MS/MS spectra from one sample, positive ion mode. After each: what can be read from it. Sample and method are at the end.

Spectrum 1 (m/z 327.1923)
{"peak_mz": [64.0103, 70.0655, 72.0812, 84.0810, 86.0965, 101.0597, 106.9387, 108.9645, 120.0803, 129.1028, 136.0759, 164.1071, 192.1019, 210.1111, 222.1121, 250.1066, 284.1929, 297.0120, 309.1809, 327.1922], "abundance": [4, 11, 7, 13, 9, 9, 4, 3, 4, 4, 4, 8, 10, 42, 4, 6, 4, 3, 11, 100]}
Composition C16H27N2O5+; not identified further. Likely class: Carboxylic acids and derivatives. Eluted at 2.2 min.
Peaks: 327.1922 C16H27N2O5+ precursor | 309.1809 C16H25N2O4+ (loss of H2O) | 250.1066 C13H16NO4+ (loss of C3H11NO) | 222.1121 C12H16NO3+ | 192.1019 C11H14NO2+ | 164.1071 C10H14NO+ | 136.0759 C8H10NO+ | 129.1028 C6H13N2O+ | 120.0803 C8H10N+ | 101.0597 C5H9O2+ | 86.0965 C5H12N+ | 84.0810 C5H10N+ | 72.0812 C4H10N+ | 70.0655 C4H8N+

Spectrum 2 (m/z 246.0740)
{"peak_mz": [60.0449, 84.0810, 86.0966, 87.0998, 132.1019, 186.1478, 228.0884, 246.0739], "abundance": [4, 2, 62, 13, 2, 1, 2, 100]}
Composition C11H13NNaO4+; not identified further. Another ion of the same compound would help confirm this. Eluted at 2.2 min.

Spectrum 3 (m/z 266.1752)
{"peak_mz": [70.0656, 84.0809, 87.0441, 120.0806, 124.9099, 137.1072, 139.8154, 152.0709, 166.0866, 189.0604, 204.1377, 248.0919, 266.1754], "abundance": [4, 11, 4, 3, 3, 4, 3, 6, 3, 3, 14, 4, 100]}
Likely formula C15H23NO3 ([M+H]+, ion C15H24NO3+). Eluted at 2.2 min.
Peaks: 266.1754 C15H24NO3+ precursor | 204.1377 C13H18NO+ (loss of C2H6O2) | 166.0866 C9H12NO2+ | 152.0709 C8H10NO2+ | 120.0806 C8H10N+ | 87.0441 C4H7O2+ | 84.0809 C5H10N+ | 70.0656 C4H8N+

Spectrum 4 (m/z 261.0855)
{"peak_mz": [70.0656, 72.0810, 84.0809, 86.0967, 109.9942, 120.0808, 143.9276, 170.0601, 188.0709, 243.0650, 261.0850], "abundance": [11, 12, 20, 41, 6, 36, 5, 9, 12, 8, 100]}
Small ions: 120.0808 C8H10N+, 86.0967 C5H12N+, 84.0809 C5H10N+, 72.0810 C4H10N+, 70.0656 C4H8N+. Commonly read as 120.0808 (phenylalanine immonium), 86.0967 (leucine or isoleucine immonium), 84.0809 (lysine or pipecolate immonium), though other structures fit. Eluted at 2.2 min.

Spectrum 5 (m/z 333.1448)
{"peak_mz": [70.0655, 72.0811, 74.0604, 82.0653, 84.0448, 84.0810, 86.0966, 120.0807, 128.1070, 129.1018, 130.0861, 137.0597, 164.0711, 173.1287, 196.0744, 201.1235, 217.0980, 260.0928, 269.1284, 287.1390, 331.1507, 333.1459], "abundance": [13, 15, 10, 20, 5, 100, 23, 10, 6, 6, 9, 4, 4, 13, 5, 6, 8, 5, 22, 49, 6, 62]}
Ion formula probably C17H21N2O5+. Another ion of the same compound would help confirm this. Eluted at 2.2 min.
Peaks: 333.1459 C17H21N2O5+ precursor | 287.1390 C16H19N2O3+ (loss of CH2O2) | 269.1284 C16H17N2O2+ (loss of CH2O2 + H2O) | 260.0928 C14H14NO4+ (loss of C3H7NO) | 217.0980 C12H13N2O2+ | 201.1235 C9H17N2O3+ | 164.0711 C9H10NO2+ | 130.0861 C6H12NO2+ | 129.1018 C6H13N2O+ | 128.1070 C7H14NO+ | 120.0807 C8H10N+ | 86.0966 C5H12N+ | 84.0810 C5H10N+ | 84.0448 C4H6NO+ | 82.0653 C5H8N+ | 74.0604 C3H8NO+ | 72.0811 C4H10N+ | 70.0655 C4H8N+

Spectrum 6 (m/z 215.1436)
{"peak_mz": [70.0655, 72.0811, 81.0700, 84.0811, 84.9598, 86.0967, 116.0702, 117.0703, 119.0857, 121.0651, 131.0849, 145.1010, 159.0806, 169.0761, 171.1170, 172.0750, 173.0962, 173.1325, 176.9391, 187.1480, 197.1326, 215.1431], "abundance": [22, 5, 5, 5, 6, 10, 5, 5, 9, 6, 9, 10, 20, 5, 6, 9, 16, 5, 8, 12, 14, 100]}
Neutral losses: H2O to 197.1326, CO to 187.1480, C3H6 to 173.0962, C4H8 to 159.0806. Small ions: 173.1325 C13H17+, 171.1170 C13H15+, 145.1010 C11H13+, 121.0651 C8H9O+, 119.0857 C9H11+, 117.0703 C9H9+, 81.0700 C6H9+. Eluted at 2.3 min.

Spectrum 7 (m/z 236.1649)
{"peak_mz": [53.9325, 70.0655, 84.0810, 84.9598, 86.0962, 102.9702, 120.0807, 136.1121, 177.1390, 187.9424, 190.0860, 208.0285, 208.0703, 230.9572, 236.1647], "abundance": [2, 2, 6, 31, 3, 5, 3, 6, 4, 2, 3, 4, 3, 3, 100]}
Small ions: 136.1121 C9H14N+, 120.0807 C8H10N+, 86.0962 C5H12N+, 84.0810 C5H10N+, 70.0655 C4H8N+. Commonly read as 84.0810 (lysine or pipecolate immonium), though other structures fit. Eluted at 2.3 min.

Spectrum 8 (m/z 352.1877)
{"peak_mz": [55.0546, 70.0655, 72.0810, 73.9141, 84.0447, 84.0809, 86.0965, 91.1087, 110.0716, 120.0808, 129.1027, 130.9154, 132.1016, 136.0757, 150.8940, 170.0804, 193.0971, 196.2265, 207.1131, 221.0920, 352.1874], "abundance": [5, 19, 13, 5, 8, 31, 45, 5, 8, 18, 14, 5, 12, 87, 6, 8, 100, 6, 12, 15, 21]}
Tentatively Tyr-Gly-Leu, CC(C)CC(NC(=O)CNC(=O)C(N)Cc1ccc(O)cc1)C(=O)O or a related isomer (C17H25N3O5, [M+H]+). Eluted at 2.3 min.
Peaks: 352.1874 C17H26N3O5+ precursor | 221.0920 C11H13N2O3+ | 207.1131 C11H15N2O2+ | 193.0971 C10H13N2O2+ | 170.0804 C8H12NO3+ | 136.0757 C8H10NO+ | 132.1016 C6H14NO2+ | 129.1027 C6H13N2O+ | 120.0808 C8H10N+ | 110.0716 C5H8N3+ | 86.0965 C5H12N+ | 84.0809 C5H10N+ | 84.0447 C4H6NO+ | 72.0810 C4H10N+ | 70.0655 C4H8N+ | 55.0546 C4H7+
Possible structures for C17H25N3O5 [M+H]+ (probability): Tyr-Gly-Leu, CC(C)CC(NC(=O)CNC(=O)C(N)Cc1ccc(O)cc1)C(=O)O 0.23 | Tyr-Gly-Ile, CCC(C)C(NC(=O)CNC(=O)C(N)Cc1ccc(O)cc1)C(=O)O 0.07 | something else 0.70

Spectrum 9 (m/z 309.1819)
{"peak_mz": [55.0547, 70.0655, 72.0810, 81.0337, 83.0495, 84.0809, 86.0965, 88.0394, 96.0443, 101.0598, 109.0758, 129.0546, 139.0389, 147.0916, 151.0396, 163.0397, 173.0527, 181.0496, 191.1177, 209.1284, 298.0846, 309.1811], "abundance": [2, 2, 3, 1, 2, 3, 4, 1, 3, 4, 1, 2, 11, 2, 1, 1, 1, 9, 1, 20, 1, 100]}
Small ions: 147.0916 C9H11N2+, 139.0389 C7H7O3+, 129.0546 C6H9O3+, 109.0758 C6H9N2+, 101.0598 C5H9O2+, 96.0443 C5H6NO+, 86.0965 C5H12N+, 84.0809 C5H10N+, 83.0495 C5H7O+, 72.0810 C4H10N+, 70.0655 C4H8N+, 55.0547 C4H7+. Commonly read as 86.0965 (leucine or isoleucine immonium), 84.0809 (lysine or pipecolate immonium), though other structures fit. Eluted at 2.4 min.

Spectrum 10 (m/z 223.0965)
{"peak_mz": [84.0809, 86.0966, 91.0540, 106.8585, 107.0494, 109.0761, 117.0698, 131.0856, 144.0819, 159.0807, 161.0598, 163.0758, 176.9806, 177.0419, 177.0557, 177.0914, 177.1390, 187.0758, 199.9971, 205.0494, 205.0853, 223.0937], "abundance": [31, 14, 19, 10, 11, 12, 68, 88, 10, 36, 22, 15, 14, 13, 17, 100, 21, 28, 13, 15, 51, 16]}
Neutral losses: H2O to 205.0853, 2 H2O to 187.0758, CH2O2 to 177.0914, CH2O2 + H2O to 159.0807. Small ions: 131.0856 C10H11+, 117.0698 C9H9+, 107.0494 C7H7O+, 91.0540 C7H7+, 86.0966 C5H12N+, 84.0809 C5H10N+. Commonly read as 91.0540 (benzyl or tropylium), 84.0809 (lysine or pipecolate immonium), though other structures fit. Eluted at 2.4 min.

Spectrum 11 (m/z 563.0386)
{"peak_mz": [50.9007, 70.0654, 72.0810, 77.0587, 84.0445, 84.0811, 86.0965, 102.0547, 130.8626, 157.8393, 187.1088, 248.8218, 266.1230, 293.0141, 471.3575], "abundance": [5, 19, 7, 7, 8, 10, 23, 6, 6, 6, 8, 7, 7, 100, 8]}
Small ions: 102.0547 C4H8NO2+, 86.0965 C5H12N+, 84.0811 C5H10N+, 84.0445 C4H6NO+, 72.0810 C4H10N+, 70.0654 C4H8N+. Commonly read as 86.0965 (leucine or isoleucine immonium), 70.0654 (proline immonium), though other structures fit. Eluted at 2.4 min.

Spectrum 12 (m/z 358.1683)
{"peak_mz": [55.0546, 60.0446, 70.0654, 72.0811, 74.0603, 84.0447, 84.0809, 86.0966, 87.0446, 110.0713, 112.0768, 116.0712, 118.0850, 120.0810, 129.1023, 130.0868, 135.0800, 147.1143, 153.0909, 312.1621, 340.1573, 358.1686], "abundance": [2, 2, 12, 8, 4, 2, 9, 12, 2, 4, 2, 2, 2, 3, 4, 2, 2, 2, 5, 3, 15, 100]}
Neutral losses: H2O to 340.1573, CH2O2 to 312.1621. Small ions: 130.0868 C6H12NO2+, 129.1023 C6H13N2O+, 120.0810 C8H10N+, 116.0712 C5H10NO2+, 110.0713 C5H8N3+, 87.0446 C4H7O2+, 86.0966 C5H12N+, 84.0809 C5H10N+, 84.0447 C4H6NO+, 74.0603 C3H8NO+, 72.0811 C4H10N+, 70.0654 C4H8N+, 60.0446 C2H6NO+, 55.0546 C4H7+. Commonly read as 120.0810 (phenylalanine immonium), 110.0713 (histidine immonium), 86.0966 (leucine or isoleucine immonium), though other structures fit. Eluted at 2.4 min.

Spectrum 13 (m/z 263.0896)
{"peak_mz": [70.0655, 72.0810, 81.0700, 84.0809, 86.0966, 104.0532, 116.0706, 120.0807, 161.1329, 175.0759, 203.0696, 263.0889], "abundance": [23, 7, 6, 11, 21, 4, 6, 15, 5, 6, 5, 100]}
Neutral losses: C2H4O2 to 203.0696. Small ions: 120.0807 C8H10N+, 116.0706 C5H10NO2+, 86.0966 C5H12N+, 84.0809 C5H10N+, 81.0700 C6H9+, 72.0810 C4H10N+, 70.0655 C4H8N+. Commonly read as 120.0807 (phenylalanine immonium), 86.0966 (leucine or isoleucine immonium), 84.0809 (lysine or pipecolate immonium), though other structures fit. Eluted at 2.4 min.

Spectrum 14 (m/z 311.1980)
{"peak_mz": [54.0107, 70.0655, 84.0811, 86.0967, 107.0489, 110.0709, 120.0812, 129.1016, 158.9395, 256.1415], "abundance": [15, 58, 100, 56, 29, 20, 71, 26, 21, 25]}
Small ions: 120.0812 C8H10N+, 110.0709 C5H8N3+, 107.0489 C7H7O+, 86.0967 C5H12N+, 84.0811 C5H10N+, 70.0655 C4H8N+. Commonly read as 120.0812 (phenylalanine immonium), 110.0709 (histidine immonium), 86.0967 (leucine or isoleucine immonium), though other structures fit. Formula candidates: C17H23N6+ (score 0.10, explains 61%). Eluted at 2.5 min.

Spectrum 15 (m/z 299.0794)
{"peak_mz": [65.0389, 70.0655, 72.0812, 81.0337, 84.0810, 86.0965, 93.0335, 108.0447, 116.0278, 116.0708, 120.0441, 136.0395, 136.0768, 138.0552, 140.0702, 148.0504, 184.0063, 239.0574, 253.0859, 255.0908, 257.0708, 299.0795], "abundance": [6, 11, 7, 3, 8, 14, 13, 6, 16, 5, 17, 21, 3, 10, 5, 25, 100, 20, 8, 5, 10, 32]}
Neutral losses: C2H4O2 to 239.0574. Small ions: 138.0552 C7H8NO2+, 116.0708 C5H10NO2+, 108.0447 C6H6NO+, 93.0335 C6H5O+, 86.0965 C5H12N+, 84.0810 C5H10N+, 72.0812 C4H10N+, 70.0655 C4H8N+, 65.0389 C5H5+. Eluted at 2.6 min.

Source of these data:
Organism: Homo sapiens
Mass spectrometer: Q Exactive
Clinical group: rheumatoid arthritis
Material: feces
Treatment: Rox diet
Time: day 0 of diet
Data set: Pilot Data - Human Rheumatoid arthritis
Accession: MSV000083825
